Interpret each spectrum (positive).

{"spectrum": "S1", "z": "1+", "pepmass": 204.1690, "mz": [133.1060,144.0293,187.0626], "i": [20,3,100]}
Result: Ion formula C9H22N3O2+; adduct and structure open. A better scan would help confirm this. Much of the strong signal is not assigned to this ion. Elutes at 6.1 min.

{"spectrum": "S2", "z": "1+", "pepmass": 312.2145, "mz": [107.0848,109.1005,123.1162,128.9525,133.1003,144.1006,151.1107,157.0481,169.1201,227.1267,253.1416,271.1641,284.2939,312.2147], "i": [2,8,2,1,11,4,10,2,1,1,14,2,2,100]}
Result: Ion formula C17H30NO4+; adduct and structure open. Elutes at 4.5 min.
Peak assignments: m/z 312.2147 C17H30NO4+ (precursor) | m/z 253.1416 C14H21O4+ (loss of C3H9N) | m/z 227.1267 C12H19O4+ (loss of C5H11N) | m/z 157.0481 C7H9O4+ | m/z 151.1107 C10H15O+ | m/z 144.1006 C7H14NO2+ | m/z 133.1003 C10H13+ | m/z 123.1162 C9H15+ | m/z 109.1005 C8H13+ | m/z 107.0848 C8H11+

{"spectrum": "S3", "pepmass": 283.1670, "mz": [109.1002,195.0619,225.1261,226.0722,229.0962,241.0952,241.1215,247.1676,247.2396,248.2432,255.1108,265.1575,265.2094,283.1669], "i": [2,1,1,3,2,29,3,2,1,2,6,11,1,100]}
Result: Ion formula probably C19H23O2+. Elutes at 5.8 min.

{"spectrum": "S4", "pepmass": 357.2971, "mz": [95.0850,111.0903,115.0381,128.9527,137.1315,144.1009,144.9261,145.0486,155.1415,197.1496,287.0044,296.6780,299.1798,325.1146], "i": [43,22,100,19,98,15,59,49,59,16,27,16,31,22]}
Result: Ion formula probably C21H41O4+. Elutes at 5.3 min.
Peak assignments: m/z 155.1415 C10H19O+ | m/z 145.0486 C6H9O4+ | m/z 137.1315 C10H17+ | m/z 115.0381 C5H7O3+ | m/z 95.0850 C7H11+

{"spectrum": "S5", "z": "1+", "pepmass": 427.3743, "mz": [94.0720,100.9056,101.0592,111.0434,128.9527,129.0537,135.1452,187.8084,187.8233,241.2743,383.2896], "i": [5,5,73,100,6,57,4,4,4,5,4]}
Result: Likely formula C26H50O4 ([M+H]+, ion C26H51O4+). Elutes at 7.0 min.
Candidates for C26H50O4 [M+H]+, with the chance of each: bis(8-methylnonyl) hexanedioate, CC(C)CCCCCCCOC(=O)CCCCC(=O)OCCCCCCCC(C)C 21% | didecyl hexanedioate, CCCCCCCCCCOC(=O)CCCCC(=O)OCCCCCCCCCC 8% | bis(5-methyl-2-propan-2-ylhexyl) hexanedioate, CC(C)CCC(COC(=O)CCCCC(=O)OCC(CCC(C)C)C(C)C)C(C)C 3% | other 68%
Peak assignments: m/z 129.0537 C6H9O3+ | m/z 111.0434 C6H7O2+ | m/z 101.0592 C5H9O2+

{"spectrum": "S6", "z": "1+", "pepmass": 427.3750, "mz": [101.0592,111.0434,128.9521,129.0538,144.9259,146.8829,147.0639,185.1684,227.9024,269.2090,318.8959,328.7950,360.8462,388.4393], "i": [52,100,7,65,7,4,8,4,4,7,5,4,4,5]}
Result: Likely formula C26H50O4 ([M+H]+, ion C26H51O4+). Elutes at 4.0 min.
Candidates for C26H50O4 [M+H]+, with the chance of each: bis(8-methylnonyl) hexanedioate, CC(C)CCCCCCCOC(=O)CCCCC(=O)OCCCCCCCC(C)C 21% | didecyl hexanedioate, CCCCCCCCCCOC(=O)CCCCC(=O)OCCCCCCCCCC 8% | bis(5-methyl-2-propan-2-ylhexyl) hexanedioate, CC(C)CCC(COC(=O)CCCCC(=O)OCC(CCC(C)C)C(C)C)C(C)C 3% | other 68%
Peak assignments: m/z 269.2090 C16H29O3+ | m/z 147.0639 C6H11O4+ | m/z 129.0538 C6H9O3+ | m/z 111.0434 C6H7O2+ | m/z 101.0592 C5H9O2+

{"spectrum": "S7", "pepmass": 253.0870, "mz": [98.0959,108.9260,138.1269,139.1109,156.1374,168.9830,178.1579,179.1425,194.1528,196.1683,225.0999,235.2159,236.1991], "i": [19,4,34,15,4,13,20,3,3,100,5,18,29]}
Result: Small ions: 139.1109 C9H15O+. Elutes at 6.4 min.

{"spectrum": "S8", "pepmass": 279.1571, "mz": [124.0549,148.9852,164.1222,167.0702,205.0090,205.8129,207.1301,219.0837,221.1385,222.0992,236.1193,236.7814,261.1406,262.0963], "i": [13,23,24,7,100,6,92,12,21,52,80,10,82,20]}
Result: Ion formula probably C16H23O4+. A better scan would help confirm this. Much of the strong signal is not assigned to this ion. Elutes at 6.0 min.

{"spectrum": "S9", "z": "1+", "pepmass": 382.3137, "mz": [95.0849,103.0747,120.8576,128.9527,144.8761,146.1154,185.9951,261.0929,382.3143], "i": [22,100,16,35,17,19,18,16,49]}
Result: Small ions: 103.0747 C5H11O2+, 95.0849 C7H11+. Elutes at 5.0 min.

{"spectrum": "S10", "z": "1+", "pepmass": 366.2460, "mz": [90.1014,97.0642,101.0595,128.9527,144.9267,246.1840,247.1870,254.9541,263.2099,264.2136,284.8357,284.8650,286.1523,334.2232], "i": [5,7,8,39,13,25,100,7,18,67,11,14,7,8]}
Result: Small ions: 101.0595 C5H9O2+, 97.0642 C6H9O+, 90.1014 C3H12N3+. Elutes at 4.9 min.

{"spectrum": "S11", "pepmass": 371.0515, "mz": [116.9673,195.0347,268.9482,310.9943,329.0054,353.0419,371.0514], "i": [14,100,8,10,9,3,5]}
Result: Likely metal adduct ion. A better scan would help confirm this. Elutes at 6.6 min.

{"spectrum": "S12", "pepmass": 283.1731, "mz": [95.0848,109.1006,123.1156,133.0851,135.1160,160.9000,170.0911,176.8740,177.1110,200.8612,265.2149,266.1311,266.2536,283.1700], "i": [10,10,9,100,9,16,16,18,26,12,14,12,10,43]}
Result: [M+H]+ of C12H26O7; best candidate, uncertain: Hexaethylene glycol, OCCOCCOCCOCCOCCOCCO. Class: Organooxygen compounds. Elutes at 3.8 min.
Candidates for C12H26O7 [M+H]+, with the chance of each: Hexaethylene glycol, OCCOCCOCCOCCOCCOCCO 58% | other 42%
Peak assignments: m/z 283.1700 C12H27O7+ (precursor) | m/z 177.1110 C8H17O4+ | m/z 135.1160 C10H15+ | m/z 133.0851 C6H13O3+ | m/z 123.1156 C9H15+ | m/z 109.1006 C8H13+ | m/z 95.0848 C7H11+

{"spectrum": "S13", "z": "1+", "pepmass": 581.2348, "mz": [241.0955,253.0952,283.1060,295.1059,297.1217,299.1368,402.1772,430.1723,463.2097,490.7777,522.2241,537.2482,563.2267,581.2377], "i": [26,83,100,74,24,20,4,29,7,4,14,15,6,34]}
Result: Likely formula C33H32N4O6 ([M+H]+, ion C33H33N4O6+). Elutes at 6.8 min.
Candidates for C33H32N4O6 [M+H]+, with the chance of each: C#CC1=C(C)C(=O)NC1=Cc1[nH]c(C=C2N=C(C=C3NC(=O)C(C=C)=C3C)C(C)=C2CCC(=O)O)c(CCC(=O)O)c1C (in silico) 7% | C=CC1=C(C)C(=Cc2[nH]c(C=C3NC(=O)C(C=CC(=O)O)=C3C)c(C)c2C=C)N=C1C=C1NC(=O)C(CCC(=O)O)=C1C (in silico) 3% | other 90%
Peak assignments: m/z 581.2377 C33H33N4O6+ (precursor) | m/z 563.2267 C33H31N4O5+ (loss of H2O) | m/z 537.2482 C32H33N4O4+ (loss of CO2) | m/z 430.1723 C25H24N3O4+ | m/z 402.1772 C24H24N3O3+ | m/z 299.1368 C17H19N2O3+ | m/z 297.1217 C17H17N2O3+ | m/z 295.1059 C17H15N2O3+ | m/z 283.1060 C16H15N2O3+ | m/z 253.0952 C15H13N2O2+ | m/z 241.0955 C14H13N2O2+

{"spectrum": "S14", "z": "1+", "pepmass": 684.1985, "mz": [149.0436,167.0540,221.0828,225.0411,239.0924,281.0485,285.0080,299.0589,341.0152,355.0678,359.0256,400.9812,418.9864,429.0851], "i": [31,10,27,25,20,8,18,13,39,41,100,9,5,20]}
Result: Likely siloxane background ion. Elutes at 4.4 min.

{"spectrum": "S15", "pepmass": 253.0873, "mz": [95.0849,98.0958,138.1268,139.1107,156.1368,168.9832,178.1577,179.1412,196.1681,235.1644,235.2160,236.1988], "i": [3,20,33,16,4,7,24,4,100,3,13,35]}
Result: Small ions: 139.1107 C9H15O+. Elutes at 5.3 min.

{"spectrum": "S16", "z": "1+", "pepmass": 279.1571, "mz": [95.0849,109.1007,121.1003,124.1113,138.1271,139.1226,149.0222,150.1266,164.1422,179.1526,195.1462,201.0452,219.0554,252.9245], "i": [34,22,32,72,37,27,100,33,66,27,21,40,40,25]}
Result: Ion formula probably C16H23O4+. A better scan would help confirm this. Elutes at 4.0 min.

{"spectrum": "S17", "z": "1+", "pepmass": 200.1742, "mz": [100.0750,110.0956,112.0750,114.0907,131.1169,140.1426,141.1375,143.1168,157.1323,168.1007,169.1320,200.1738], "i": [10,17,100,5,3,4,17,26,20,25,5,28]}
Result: Tentative formulas, best first: C10H22N3O+ (score 0.46, explains 82%). Small ions: 141.1375 C8H17N2+, 112.0750 C6H10NO+, 110.0956 C7H12N+, 100.0750 C5H10NO+. Elutes at 3.8 min.

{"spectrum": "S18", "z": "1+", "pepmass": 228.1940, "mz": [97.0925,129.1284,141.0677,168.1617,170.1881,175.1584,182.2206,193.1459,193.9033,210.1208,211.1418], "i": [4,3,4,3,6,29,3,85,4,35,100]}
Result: Ion formula C13H26NO2+; adduct and structure open. A better scan would help confirm this. Much of the strong signal is not assigned to this ion. Elutes at 6.4 min.

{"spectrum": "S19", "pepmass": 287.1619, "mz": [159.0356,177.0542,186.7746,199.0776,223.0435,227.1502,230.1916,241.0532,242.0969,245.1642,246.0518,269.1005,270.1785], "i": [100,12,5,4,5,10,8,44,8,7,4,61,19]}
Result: Ion formula C18H23O3+; adduct and structure open. A better scan would help confirm this. Much of the strong signal is not assigned to this ion. Elutes at 6.4 min.

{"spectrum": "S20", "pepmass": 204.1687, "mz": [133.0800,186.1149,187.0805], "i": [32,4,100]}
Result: Ion formula C9H22N3O2+; adduct and structure open. A better scan would help confirm this. Much of the strong signal is not assigned to this ion. Elutes at 5.1 min.

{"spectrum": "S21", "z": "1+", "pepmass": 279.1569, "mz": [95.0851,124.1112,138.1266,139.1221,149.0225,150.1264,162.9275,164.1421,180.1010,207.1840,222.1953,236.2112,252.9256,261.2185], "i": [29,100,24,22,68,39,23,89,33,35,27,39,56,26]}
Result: Small ions: 150.1264 C10H16N+, 139.1221 C8H15N2+, 138.1266 C9H16N+, 124.1112 C8H14N+, 95.0851 C7H11+. Elutes at 4.9 min.

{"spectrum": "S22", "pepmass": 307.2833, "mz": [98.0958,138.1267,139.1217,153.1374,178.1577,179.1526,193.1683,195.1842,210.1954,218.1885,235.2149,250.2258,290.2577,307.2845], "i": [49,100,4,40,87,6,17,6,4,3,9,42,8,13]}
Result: Tentatively CCC1CC(=NN=C2CC(C)(C)NC(C)(C)C2)CC(C)(C)N1 or a related isomer (C18H34N4, [M+H]+). Elutes at 5.7 min.
Candidates for C18H34N4 [M+H]+, with the chance of each: CC1(C)CC(=NN=C2CC(C)(C)NC(C)(C)C2)CC(C)(C)N1 22% | CCC1CC(=NN=C2CC(C)(C)NC(C)(C)C2)CC(C)(C)N1 9% | other 69%
Peak assignments: m/z 307.2845 C18H35N4+ (precursor) | m/z 290.2577 C18H32N3+ (loss of NH3) | m/z 250.2258 C15H28N3+ (loss of C3H7N) | m/z 235.2149 C15H27N2+ (loss of C3H8N2) | m/z 195.1842 C12H23N2+ | m/z 193.1683 C12H21N2+ | m/z 179.1526 C11H19N2+ | m/z 178.1577 C12H20N+ | m/z 153.1374 C9H17N2+ | m/z 138.1267 C9H16N+ | m/z 98.0958 C6H12N+

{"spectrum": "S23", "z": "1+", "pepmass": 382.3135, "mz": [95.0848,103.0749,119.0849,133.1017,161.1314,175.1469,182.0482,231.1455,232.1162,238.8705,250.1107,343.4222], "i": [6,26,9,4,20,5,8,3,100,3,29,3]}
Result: Small ions: 161.1314 C12H17+, 119.0849 C9H11+, 103.0749 C5H11O2+, 95.0848 C7H11+. Elutes at 6.0 min.

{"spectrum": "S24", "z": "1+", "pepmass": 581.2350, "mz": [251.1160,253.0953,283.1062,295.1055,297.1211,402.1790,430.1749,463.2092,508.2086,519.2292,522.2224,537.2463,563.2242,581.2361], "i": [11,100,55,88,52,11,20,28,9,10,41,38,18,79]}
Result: Likely formula C33H32N4O6 ([M+H]+, ion C33H33N4O6+). Elutes at 5.7 min.
Candidates for C33H32N4O6 [M+H]+, with the chance of each: C#CC1=C(C)C(=O)NC1=Cc1[nH]c(C=C2N=C(C=C3NC(=O)C(C=C)=C3C)C(C)=C2CCC(=O)O)c(CCC(=O)O)c1C (in silico) 7% | C=CC1=C(C)C(=Cc2[nH]c(C=C3NC(=O)C(C=CC(=O)O)=C3C)c(C)c2C=C)N=C1C=C1NC(=O)C(CCC(=O)O)=C1C (in silico) 3% | other 90%
Peak assignments: m/z 581.2361 C33H33N4O6+ (precursor) | m/z 563.2242 C33H31N4O5+ (loss of H2O) | m/z 537.2463 C32H33N4O4+ (loss of CO2) | m/z 508.2086 C32H30NO5+ (loss of CH3N3O) | m/z 402.1790 C24H24N3O3+ | m/z 297.1211 C17H17N2O3+ | m/z 295.1055 C17H15N2O3+ | m/z 283.1062 C16H15N2O3+ | m/z 253.0953 C15H13N2O2+ | m/z 251.1160 C16H15N2O+

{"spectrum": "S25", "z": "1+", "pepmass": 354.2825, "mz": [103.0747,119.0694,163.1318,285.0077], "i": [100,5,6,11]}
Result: Ion formula probably C17H40NO6+. Class: Organooxygen compounds. Elutes at 4.5 min.
Candidates for C17H36O6 [M+NH4]+, with the chance of each: CCCCOCCOCCOCOCCOCCOCCCC 31% | other 69%
Peak assignments: m/z 163.1318 C8H19O3+ | m/z 119.0694 C5H11O3+ | m/z 103.0747 C5H11O2+

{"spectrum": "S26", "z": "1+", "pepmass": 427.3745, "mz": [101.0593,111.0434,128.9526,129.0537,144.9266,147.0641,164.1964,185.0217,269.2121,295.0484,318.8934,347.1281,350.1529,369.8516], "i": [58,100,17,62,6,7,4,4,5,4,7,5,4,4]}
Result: Likely formula C26H50O4 ([M+H]+, ion C26H51O4+). Elutes at 5.2 min.
Candidates for C26H50O4 [M+H]+, with the chance of each: bis(8-methylnonyl) hexanedioate, CC(C)CCCCCCCOC(=O)CCCCC(=O)OCCCCCCCC(C)C 21% | didecyl hexanedioate, CCCCCCCCCCOC(=O)CCCCC(=O)OCCCCCCCCCC 8% | bis(5-methyl-2-propan-2-ylhexyl) hexanedioate, CC(C)CCC(COC(=O)CCCCC(=O)OCC(CCC(C)C)C(C)C)C(C)C 3% | other 68%
Peak assignments: m/z 147.0641 C6H11O4+ | m/z 129.0537 C6H9O3+ | m/z 111.0434 C6H7O2+ | m/z 101.0593 C5H9O2+

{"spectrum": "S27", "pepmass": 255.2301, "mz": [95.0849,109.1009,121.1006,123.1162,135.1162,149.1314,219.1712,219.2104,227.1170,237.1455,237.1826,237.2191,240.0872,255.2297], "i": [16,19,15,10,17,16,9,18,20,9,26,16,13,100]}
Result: Ion formula C16H31O2+; adduct and structure open. Elutes at 5.4 min.

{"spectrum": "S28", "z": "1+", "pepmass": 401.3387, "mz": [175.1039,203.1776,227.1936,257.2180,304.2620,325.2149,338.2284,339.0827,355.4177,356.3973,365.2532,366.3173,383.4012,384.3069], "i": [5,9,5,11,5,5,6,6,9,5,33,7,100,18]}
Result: Ion formula C27H45O2+; adduct and structure open. A better scan would help confirm this. Much of the strong signal is not assigned to this ion. Elutes at 4.1 min.

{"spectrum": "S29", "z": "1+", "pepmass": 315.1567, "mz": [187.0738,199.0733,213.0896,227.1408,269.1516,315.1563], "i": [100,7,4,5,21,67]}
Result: [M+H]+ of C19H22O4; best candidate, uncertain: CC(=O)c1ccc2c(c1)C(=O)CC1C(C)(C(=O)O)CCCC21C. Elutes at 4.0 min.
Candidates for C19H22O4 [M+H]+, with the chance of each: CC(=O)c1ccc2c(c1)C(=O)CC1C(C)(C(=O)O)CCCC21C 55% | other 45%
Peak assignments: m/z 315.1563 C19H23O4+ (precursor) | m/z 269.1516 C18H21O2+ (loss of CH2O2) | m/z 227.1408 C16H19O+ (loss of C3H4O3) | m/z 213.0896 C14H13O2+ | m/z 199.0733 C13H11O2+ | m/z 187.0738 C12H11O2+

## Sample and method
Source: Mus musculus
Strain: C57BL/6J
Method: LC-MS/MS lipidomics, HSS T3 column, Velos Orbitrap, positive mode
Material: lung
Title: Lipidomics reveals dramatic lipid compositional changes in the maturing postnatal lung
